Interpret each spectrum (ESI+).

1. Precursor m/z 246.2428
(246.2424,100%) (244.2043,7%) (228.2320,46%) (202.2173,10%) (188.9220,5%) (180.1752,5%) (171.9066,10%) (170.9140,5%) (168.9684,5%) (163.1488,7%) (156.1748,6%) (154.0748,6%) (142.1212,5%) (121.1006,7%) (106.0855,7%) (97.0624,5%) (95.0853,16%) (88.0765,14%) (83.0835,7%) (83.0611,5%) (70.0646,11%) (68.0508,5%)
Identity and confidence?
Ion formula C14H32NO2+; adduct and structure open. (p = 0.94). Elutes at 225 s.
Peak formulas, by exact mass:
  68.0508 = C4H6N+
  70.0646 = C4H8N+
  88.0765 = C4H10NO+
  95.0853 = C7H11+
  106.0855 = C4H12NO2+
  121.1006 = C9H13+
  156.1748 = C10H22N+ (loss of C4H10O2)
  180.1752 = C12H22N+ (loss of C2H10O2)
  202.2173 = C12H28NO+ (loss of C2H4O)
  228.2320 = C14H30NO+ (loss of H2O)
  246.2424 = precursor
Candidates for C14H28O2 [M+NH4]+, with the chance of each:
  Myristic acid, CCCCCCCCCCCCCC(=O)O: 30%
  other: 70%

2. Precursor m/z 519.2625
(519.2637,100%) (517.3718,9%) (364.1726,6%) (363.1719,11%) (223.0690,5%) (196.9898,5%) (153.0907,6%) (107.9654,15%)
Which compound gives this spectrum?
Tentative composition C32H36N2NaO3+. This ion alone may not settle the call. Elutes at 337 s.

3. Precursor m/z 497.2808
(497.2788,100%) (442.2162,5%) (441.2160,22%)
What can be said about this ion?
Tentatively Cc1c(C)c(S(=O)(=O)NC(N)=NCCCC(N)C(=O)OC(C)(C)C)c(C)c2c1OC(C)(C)CC2 (C24H40N4O5S, [M+H]+). This scan alone may not settle the call. (p = 0.60). Elutes at 338 s.
Peak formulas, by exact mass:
  441.2160 = C20H33N4O5S+ (loss of C4H8)
  497.2788 = precursor
Candidates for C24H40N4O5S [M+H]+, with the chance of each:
  Cc1c(C)c(S(=O)(=O)NC(N)=NCCCC(N)C(=O)OC(C)(C)C)c(C)c2c1OC(C)(C)CC2: 60%
  other: 40%

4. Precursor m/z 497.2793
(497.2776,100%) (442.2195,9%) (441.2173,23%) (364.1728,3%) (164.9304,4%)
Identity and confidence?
Tentatively Cc1c(C)c(S(=O)(=O)NC(N)=NCCCC(N)C(=O)OC(C)(C)C)c(C)c2c1OC(C)(C)CC2 (C24H40N4O5S, [M+H]+). This scan alone may not settle the call. (p = 0.60). Elutes at 340 s.
Peak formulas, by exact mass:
  441.2173 = C20H33N4O5S+ (loss of C4H8)
  497.2776 = precursor
Candidates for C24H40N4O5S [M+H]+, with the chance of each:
  Cc1c(C)c(S(=O)(=O)NC(N)=NCCCC(N)C(=O)OC(C)(C)C)c(C)c2c1OC(C)(C)CC2: 60%
  other: 40%

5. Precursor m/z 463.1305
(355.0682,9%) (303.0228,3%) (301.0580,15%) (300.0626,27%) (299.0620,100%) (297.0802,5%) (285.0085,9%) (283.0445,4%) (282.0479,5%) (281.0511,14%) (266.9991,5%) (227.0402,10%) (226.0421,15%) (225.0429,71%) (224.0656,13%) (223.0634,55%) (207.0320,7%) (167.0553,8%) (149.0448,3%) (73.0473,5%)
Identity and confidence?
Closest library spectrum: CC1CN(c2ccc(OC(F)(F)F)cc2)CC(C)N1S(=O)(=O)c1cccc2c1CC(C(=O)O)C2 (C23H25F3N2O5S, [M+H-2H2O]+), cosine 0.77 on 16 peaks; too weak to name it. Elutes at 346 s.

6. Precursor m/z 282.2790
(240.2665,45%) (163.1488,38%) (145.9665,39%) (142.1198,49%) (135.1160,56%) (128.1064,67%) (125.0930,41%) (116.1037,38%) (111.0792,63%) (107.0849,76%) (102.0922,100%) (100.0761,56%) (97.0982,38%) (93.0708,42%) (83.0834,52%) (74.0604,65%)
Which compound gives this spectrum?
Tentative composition C18H36NO+. (p = 0.81). Elutes at 379 s.
Peak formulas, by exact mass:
  74.0604 = C3H8NO+
  93.0708 = C7H9+
  100.0761 = C5H10NO+
  102.0922 = C5H12NO+
  107.0849 = C8H11+
  128.1064 = C7H14NO+
  135.1160 = C10H15+

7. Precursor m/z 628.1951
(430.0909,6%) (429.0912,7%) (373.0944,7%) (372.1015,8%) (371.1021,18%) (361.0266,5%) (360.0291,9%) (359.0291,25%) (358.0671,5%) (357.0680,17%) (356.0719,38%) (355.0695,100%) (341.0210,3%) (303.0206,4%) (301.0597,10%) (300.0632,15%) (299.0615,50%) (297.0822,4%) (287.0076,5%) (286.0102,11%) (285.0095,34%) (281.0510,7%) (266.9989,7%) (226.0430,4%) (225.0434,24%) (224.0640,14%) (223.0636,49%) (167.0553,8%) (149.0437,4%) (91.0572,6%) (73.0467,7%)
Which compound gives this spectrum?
Reads as siloxane background ion. (p = 0.95). Elutes at 390 s.

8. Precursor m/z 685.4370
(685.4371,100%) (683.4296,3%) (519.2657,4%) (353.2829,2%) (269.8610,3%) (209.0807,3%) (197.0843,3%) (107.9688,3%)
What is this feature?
Tentative composition C42H63NaO4P+. This ion alone may not settle the call. Elutes at 395 s.

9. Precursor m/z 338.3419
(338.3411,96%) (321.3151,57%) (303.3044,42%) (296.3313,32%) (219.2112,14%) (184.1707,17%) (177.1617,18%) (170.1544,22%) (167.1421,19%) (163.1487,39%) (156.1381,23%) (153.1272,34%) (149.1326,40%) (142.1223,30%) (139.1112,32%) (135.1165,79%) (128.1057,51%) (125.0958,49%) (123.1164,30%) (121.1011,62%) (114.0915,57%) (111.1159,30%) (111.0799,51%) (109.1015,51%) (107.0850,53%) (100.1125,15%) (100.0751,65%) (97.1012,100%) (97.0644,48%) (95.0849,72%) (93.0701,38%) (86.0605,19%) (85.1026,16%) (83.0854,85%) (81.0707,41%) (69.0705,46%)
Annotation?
Likely formula C22H43NO ([M+H]+, ion C22H44NO+). Class: Fatty Acyls. (p = 0.96). Elutes at 403 s.
Peak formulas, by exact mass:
  69.0705 = C5H9+
  81.0707 = C6H9+
  83.0854 = C6H11+
  85.1026 = C6H13+
  86.0605 = C4H8NO+
  93.0701 = C7H9+
  95.0849 = C7H11+
  97.0644 = C6H9O+
  97.1012 = C7H13+
  100.0751 = C5H10NO+
  100.1125 = C6H14N+
  107.0850 = C8H11+
  109.1015 = C8H13+
  111.0799 = C7H11O+
  111.1159 = C8H15+
  114.0915 = C6H12NO+
  121.1011 = C9H13+
  123.1164 = C9H15+
  125.0958 = C8H13O+
  135.1165 = C10H15+
  139.1112 = C9H15O+
  142.1223 = C8H16NO+
  149.1326 = C11H17+
  153.1272 = C10H17O+
  156.1381 = C9H18NO+
  163.1487 = C12H19+
  170.1544 = C10H20NO+
  184.1707 = C11H22NO+
  296.3313 = C20H42N+ (loss of C2H2O)
  303.3044 = C22H39+ (loss of H2O + NH3)
  321.3151 = C22H41O+ (loss of NH3)
  338.3411 = precursor

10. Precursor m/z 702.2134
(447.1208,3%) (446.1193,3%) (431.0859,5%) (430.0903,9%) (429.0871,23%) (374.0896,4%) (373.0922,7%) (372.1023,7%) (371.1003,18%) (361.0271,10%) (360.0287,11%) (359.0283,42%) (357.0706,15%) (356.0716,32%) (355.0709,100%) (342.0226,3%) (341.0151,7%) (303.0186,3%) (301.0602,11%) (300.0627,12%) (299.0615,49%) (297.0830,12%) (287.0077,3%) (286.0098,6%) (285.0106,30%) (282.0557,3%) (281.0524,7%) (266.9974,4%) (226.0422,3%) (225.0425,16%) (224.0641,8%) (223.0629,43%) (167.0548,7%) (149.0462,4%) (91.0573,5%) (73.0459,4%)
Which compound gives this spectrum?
Reads as siloxane background ion. (p = 0.95). Elutes at 408 s.

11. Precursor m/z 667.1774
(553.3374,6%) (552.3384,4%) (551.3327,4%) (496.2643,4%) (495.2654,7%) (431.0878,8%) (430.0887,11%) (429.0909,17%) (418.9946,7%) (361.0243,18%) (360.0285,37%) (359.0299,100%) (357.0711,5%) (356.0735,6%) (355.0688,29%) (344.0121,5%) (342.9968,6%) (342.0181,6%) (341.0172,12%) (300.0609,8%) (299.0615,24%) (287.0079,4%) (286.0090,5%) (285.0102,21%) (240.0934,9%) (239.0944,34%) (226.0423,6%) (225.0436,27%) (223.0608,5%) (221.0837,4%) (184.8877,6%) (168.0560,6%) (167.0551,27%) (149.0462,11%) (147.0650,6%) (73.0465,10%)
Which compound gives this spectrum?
Reads as siloxane background ion. (p = 0.95). Elutes at 411 s.

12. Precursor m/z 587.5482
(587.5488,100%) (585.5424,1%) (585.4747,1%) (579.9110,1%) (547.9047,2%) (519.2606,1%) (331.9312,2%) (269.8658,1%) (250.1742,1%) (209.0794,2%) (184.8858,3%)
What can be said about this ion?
Ion formula C36H72N2NaO2+; adduct and structure open. This ion alone may not settle the call. Elutes at 428 s.

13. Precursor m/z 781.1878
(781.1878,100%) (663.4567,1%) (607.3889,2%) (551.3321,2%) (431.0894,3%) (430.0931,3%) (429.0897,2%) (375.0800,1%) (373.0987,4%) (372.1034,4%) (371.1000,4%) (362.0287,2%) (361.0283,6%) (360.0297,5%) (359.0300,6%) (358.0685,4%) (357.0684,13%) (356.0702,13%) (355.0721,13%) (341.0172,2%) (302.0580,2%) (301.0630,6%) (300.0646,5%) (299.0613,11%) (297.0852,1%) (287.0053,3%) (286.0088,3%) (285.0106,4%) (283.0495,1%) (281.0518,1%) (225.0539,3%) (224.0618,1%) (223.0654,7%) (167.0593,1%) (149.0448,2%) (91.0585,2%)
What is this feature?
Reads as siloxane background ion. (p = 0.95). Elutes at 430 s.

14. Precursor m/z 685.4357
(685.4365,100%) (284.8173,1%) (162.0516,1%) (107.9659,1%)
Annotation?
Reads as siloxane background ion. This scan alone may not settle the call. (p = 0.92). Elutes at 435 s.

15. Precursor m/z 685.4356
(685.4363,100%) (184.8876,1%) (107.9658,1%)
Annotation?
Reads as siloxane background ion. This scan alone may not settle the call. (p = 0.92). Elutes at 437 s.

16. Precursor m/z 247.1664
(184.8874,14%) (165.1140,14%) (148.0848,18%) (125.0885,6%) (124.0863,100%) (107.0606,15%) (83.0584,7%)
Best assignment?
Tentative composition C12H19N6+. (p = 0.74). Elutes at 441 s.
Peak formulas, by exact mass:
  107.0606 = C6H7N2+
  124.0863 = C6H10N3+
  165.1140 = C8H13N4+ (loss of C4H6N2)

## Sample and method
Mass spectrometer: impact HD
Sample metadata: run type: blank
Data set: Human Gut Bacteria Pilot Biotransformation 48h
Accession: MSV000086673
